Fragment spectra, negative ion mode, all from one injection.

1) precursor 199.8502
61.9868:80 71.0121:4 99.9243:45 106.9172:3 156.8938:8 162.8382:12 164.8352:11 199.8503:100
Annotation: Reads as inorganic or metal-containing ion. Confidence 0.80. Retention time: 14.2 min. CE 40.

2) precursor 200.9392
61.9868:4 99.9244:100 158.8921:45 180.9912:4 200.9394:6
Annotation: Reads as inorganic or metal-containing ion. Confidence 0.80. The spectrum may be mixed. Retention time: 13.7 min. CE 40.

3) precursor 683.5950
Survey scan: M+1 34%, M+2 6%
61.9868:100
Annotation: Best ion formula, uncertain: C40H79N2O6-. Another ion of the same compound would help confirm this. Much of the strong signal is not assigned to this ion. Retention time: 14.0 min. CE 40.

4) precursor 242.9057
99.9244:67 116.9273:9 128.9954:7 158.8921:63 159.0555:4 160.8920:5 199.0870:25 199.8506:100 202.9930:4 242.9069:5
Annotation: Reads as inorganic or metal-containing ion. Confidence 0.80. The spectrum may be mixed. Retention time: 13.7 min. CE 40.

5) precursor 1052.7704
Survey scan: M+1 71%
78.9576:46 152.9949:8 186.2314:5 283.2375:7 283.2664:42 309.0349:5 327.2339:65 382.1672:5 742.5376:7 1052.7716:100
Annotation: C63H107NO9P-; most likely C63H108NO9P as [M-H]-. No structure assigned. Retention time: 14.0 min. CE 40.

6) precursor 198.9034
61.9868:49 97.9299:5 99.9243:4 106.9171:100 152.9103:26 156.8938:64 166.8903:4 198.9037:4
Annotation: Reads as inorganic or metal-containing ion. Confidence 0.80. Retention time: 14.2 min. CE 40.

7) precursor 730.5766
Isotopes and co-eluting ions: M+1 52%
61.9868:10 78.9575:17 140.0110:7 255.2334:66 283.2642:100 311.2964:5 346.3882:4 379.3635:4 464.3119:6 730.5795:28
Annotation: C41H81NO7P-; most likely C41H82NO7P as [M-H]-. No structure assigned. Likely class: Glycerophospholipids. Confidence 0.95. Retention time: 13.7 min. CE 40.
Peaks: m/z 730.5795 C41H81NO7P- (precursor) | m/z 283.2642 C18H35O2- | m/z 255.2334 C16H31O2- | m/z 140.0110 C2H7NO4P-

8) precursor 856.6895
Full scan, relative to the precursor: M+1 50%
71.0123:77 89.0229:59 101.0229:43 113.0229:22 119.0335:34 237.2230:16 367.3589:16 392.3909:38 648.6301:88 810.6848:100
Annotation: The ion is C49H94NO10-. Retention time: 14.0 min. CE 40.

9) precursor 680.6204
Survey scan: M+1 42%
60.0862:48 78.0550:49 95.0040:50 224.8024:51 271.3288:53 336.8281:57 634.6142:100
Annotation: The ion is C42H82NO5-. Much of the strong signal is not assigned to this ion. Retention time: 14.2 min. CE 40.

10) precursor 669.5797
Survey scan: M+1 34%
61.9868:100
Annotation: Reads as inorganic or metal-containing ion. Confidence 0.65. Retention time: 13.7 min. CE 40.

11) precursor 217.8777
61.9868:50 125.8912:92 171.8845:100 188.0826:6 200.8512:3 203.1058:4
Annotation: Reads as inorganic or metal-containing ion. Confidence 0.80. Retention time: 13.7 min. CE 40.

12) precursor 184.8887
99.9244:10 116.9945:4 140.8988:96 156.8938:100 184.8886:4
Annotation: Reads as inorganic or metal-containing ion. Confidence 0.80. Retention time: 14.2 min. CE 40.

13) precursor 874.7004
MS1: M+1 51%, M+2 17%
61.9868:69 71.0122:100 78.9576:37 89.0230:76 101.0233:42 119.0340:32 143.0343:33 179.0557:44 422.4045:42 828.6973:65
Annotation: Best ion formula, uncertain: C49H96NO11-. This scan alone may not settle the call. Retention time: 13.8 min. CE 40.

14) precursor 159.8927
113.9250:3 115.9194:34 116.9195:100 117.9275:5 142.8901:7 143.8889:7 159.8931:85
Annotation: Reads as inorganic or metal-containing ion. Confidence 0.80. Retention time: 13.7 min. CE 40.

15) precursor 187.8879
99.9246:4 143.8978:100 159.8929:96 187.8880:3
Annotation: Reads as inorganic or metal-containing ion. Confidence 0.80. Retention time: 13.7 min. CE 40.

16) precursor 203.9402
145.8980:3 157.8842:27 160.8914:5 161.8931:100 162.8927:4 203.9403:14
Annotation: Reads as inorganic or metal-containing ion. Confidence 0.80. Retention time: 14.0 min. CE 40.

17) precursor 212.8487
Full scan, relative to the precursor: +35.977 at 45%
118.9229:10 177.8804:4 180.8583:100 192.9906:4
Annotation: Reads as inorganic or metal-containing ion. Confidence 0.80. Retention time: 13.9 min. CE 40.

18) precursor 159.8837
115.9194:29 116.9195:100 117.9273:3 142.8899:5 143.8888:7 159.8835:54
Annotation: Reads as inorganic or metal-containing ion. Confidence 0.80. The spectrum may be mixed. Retention time: 14.1 min. CE 40.

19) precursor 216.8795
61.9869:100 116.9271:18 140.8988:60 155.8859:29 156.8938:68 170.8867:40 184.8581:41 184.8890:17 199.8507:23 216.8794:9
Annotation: Reads as inorganic or metal-containing ion. Confidence 0.80. Retention time: 14.2 min. CE 40.

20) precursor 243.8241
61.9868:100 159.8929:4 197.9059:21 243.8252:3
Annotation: Reads as inorganic or metal-containing ion. Confidence 0.80. The spectrum may be mixed. Retention time: 13.7 min. CE 40.

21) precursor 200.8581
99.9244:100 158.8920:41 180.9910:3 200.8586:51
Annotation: Reads as inorganic or metal-containing ion. Confidence 0.80. Retention time: 13.9 min. CE 40.

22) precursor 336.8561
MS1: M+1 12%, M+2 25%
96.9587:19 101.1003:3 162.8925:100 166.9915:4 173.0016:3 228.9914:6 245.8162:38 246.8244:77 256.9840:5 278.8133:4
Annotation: Reads as inorganic or metal-containing ion. Confidence 0.80. Retention time: 14.0 min. CE 40.

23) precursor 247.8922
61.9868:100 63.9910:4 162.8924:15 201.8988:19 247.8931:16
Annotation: Reads as inorganic or metal-containing ion. Confidence 0.80. Retention time: 14.2 min. CE 40.

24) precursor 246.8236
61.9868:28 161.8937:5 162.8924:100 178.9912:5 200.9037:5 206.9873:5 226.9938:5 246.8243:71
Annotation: Reads as inorganic or metal-containing ion. Confidence 0.80. Retention time: 14.2 min. CE 40.

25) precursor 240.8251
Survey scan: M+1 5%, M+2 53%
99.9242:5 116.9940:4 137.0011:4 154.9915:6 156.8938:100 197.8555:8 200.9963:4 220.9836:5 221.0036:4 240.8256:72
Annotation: Reads as inorganic or metal-containing ion. Confidence 0.80. Retention time: 14.1 min. CE 40.

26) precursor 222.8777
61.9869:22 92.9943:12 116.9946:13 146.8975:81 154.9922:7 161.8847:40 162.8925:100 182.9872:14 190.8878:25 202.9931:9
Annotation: Reads as inorganic or metal-containing ion. Confidence 0.80. Retention time: 13.7 min. CE 40.

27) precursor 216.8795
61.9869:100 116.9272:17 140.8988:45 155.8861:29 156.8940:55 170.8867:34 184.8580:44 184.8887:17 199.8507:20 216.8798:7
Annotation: Reads as inorganic or metal-containing ion. Confidence 0.80. Retention time: 13.8 min. CE 40.

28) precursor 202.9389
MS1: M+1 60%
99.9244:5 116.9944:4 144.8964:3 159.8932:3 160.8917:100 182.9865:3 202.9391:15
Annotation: Reads as inorganic or metal-containing ion. Confidence 0.80. Retention time: 14.1 min. CE 40.

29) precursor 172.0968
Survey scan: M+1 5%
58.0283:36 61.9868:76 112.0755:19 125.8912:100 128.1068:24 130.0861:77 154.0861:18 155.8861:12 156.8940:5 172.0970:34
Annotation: Best ion formula, uncertain: C8H14NO3-. Much of the strong signal is not assigned to this ion. Retention time: 14.2 min. CE 40.

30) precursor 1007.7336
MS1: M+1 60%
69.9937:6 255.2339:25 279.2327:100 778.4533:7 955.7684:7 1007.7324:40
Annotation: Tentatively CCCCCC=CCC=CCCCCCCCC(=O)OC(CO)COP(=O)(O)OCC(COC(=O)CCCCCCCCCCCCCCC)OC(=O)CCCCCCCC=CCC=CCCCCC or a related isomer (C58H105O11P, [M-H]-). Likely class: Glycerophospholipids. Confidence 0.51. Retention time: 14.0 min. CE 40.
Peaks: m/z 1007.7324 C58H104O11P- (precursor) | m/z 279.2327 C18H31O2-
Structure candidates for C58H105O11P [M-H]-, most likely first: CCCCCC=CCC=CCCCCCCCC(=O)OC(CO)COP(=O)(O)OCC(COC(=O)CCCCCCCCCCCCCCC)OC(=O)CCCCCCCC=CCC=CCCCCC: 0.33 | CCCCCC=CCC=CCCCCCCCC(=O)OCC(COP(=O)(O)OCC(CO)OC(=O)CCCCCCCCCCCCCCC)OC(=O)CCCCCCCC=CCC=CCCCCC: 0.13 | CCCCC=CCCCCCCCC(=O)OCC(COP(=O)(O)OCC(CO)OC(=O)CCCCCCCC=CCC=CCCCCC)OC(=O)CCCCCCCCCC=CCCCCCCCC: 0.08 | CCCC=CCC=CCCCCCCCC(=O)OC(CO)COP(=O)(O)OCC(COC(=O)CCCCCCCC=CCC=CCCCCC)OC(=O)CCCCCCCCCCCCCCCCC: 0.07 | CCCCCC=CCC=CCCCCCCCCCCCC(=O)OC(COC(=O)CCCCCCCC=CCC=CCCCCC)COP(=O)(O)OCC(CO)OC(=O)CCCCCCCCCCC: 0.03 | other: 0.36

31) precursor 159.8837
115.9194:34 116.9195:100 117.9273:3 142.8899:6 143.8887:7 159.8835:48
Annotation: Reads as inorganic or metal-containing ion. Confidence 0.80. The spectrum may be mixed. Retention time: 13.7 min. CE 40.

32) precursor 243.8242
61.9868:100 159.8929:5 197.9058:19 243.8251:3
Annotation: Reads as inorganic or metal-containing ion. Confidence 0.80. The spectrum may be mixed. Retention time: 14.2 min. CE 40.

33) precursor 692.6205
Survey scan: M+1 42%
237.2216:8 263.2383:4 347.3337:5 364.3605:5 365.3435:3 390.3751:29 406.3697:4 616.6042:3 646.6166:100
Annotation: The ion is C43H82NO5-. Retention time: 13.9 min. CE 40.

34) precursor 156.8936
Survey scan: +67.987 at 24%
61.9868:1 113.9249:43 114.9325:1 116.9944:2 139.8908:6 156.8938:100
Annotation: Reads as inorganic or metal-containing ion. Confidence 0.80. Retention time: 14.0 min. CE 40.

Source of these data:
Organism: Mus musculus
Mass spectrometer: Thermo Q Exactive Plus Orbitrap
Material: heart
Method: negative ion mode, reversed phase C18
Time: 8 weeks post-surgery
Genotype: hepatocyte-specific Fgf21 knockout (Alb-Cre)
Treatment: transverse aortic constriction
Data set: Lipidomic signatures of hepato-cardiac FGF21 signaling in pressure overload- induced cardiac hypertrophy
